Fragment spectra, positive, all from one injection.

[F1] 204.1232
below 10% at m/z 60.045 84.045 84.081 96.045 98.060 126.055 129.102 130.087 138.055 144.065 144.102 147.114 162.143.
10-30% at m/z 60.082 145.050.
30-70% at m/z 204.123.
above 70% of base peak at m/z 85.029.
Tentatively Acetylcarnitine, CC(=O)OC(CC(=O)O)C[N+](C)(C)C or a related isomer (C9H18NO4, [M]+). Likely class: Fatty Acyls. Eluted at 18 s.
Chance of each structure for C9H18NO4 [M+H]+: Acetylcarnitine, CC(=O)OC(CC(=O)O)C[N+](C)(C)C: 0.30; not listed: 0.70
Assigned peaks: m/z 204.123 precursor; m/z 145.050 C6H9O4+; m/z 144.102 C7H14NO2+; m/z 144.065 C6H10NO3+; m/z 138.055 C7H8NO2+; m/z 126.055 C6H8NO2+; m/z 85.029 C4H5O2+; m/z 84.081 C5H10N+; m/z 84.045 C4H6NO+; m/z 60.082 C3H10N+

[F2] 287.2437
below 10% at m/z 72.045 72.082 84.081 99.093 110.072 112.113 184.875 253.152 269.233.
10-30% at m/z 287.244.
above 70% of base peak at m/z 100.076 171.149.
[M+H]+ of C14H30N4O2, probably N1,N12-Diacetylspermine, CC(=O)NCCCNCCCCNCCCNC(C)=O. Likely class: Carboximidic acids and derivatives. Eluted at 16 s.
Chance of each structure for C14H30N4O2 [M+H]+: N1,N12-Diacetylspermine, CC(=O)NCCCNCCCCNCCCNC(C)=O: 0.73; not listed: 0.27
Assigned peaks: m/z 287.244 precursor; m/z 171.149 C9H19N2O+; m/z 100.076 C5H10NO+; m/z 84.081 C5H10N+

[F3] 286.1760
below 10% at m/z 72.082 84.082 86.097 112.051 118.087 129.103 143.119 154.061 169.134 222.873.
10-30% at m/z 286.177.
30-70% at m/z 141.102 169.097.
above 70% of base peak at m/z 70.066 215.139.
Tentatively Ala-Pro-Val, CC(N)C(=O)N1CCCC1C(=O)NC(C(=O)O)C(C)C or a related isomer (C13H23N3O4, [M+H]+). Likely class: Carboxylic acids and derivatives. Eluted at 27 s.
Chance of each structure for C13H23N3O4 [M+H]+: Ala-Pro-Val, CC(N)C(=O)N1CCCC1C(=O)NC(C(=O)O)C(C)C: 0.66; not listed: 0.34
Assigned peaks: m/z 286.177 precursor; m/z 215.139 C10H19N2O3+; m/z 169.097 C8H13N2O2+; m/z 141.102 C7H13N2O+; m/z 86.097 C5H12N+; m/z 72.082 C4H10N+; m/z 70.066 C4H8N+

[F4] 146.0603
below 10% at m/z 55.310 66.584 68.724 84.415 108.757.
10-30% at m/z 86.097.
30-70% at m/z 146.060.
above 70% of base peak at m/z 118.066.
Composition C9H8NO+; not identified further. This scan alone may not settle the call. Eluted at 48 s.
Assigned peaks: m/z 146.060 precursor; m/z 118.066 C8H8N+

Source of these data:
Organism: Homo sapiens
MS platform: Q Exactive
Preparation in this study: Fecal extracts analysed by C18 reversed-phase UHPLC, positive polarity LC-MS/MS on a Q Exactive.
Time: day 01
Method: C18 RP-UHPLC, positive LC-MS/MS, Q Exactive
Material: feces
Study: SEED - Hyperbaric Follow-Up Nov 2020
MassIVE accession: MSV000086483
